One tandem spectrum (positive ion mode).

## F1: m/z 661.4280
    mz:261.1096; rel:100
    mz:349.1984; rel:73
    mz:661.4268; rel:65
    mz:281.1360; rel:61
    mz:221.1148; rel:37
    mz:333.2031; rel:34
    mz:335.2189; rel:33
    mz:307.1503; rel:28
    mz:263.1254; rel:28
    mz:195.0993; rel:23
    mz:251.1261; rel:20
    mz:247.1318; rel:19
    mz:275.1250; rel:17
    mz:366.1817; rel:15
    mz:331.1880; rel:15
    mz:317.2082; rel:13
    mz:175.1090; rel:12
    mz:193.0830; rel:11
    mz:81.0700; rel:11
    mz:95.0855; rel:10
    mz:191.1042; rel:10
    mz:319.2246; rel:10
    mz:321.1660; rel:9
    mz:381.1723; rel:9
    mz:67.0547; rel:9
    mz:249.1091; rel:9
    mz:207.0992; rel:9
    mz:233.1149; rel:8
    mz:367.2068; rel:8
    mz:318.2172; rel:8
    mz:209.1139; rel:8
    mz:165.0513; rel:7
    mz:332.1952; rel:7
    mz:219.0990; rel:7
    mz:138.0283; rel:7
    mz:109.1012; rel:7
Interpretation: Small ions: 109.1012 C8H13+, 95.0855 C7H11+, 81.0700 C6H9+, 67.0547 C5H7+. Retention time: 7.0 min.

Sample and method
Source given for the study: environmental samples
MS platform: Q Exactive
Study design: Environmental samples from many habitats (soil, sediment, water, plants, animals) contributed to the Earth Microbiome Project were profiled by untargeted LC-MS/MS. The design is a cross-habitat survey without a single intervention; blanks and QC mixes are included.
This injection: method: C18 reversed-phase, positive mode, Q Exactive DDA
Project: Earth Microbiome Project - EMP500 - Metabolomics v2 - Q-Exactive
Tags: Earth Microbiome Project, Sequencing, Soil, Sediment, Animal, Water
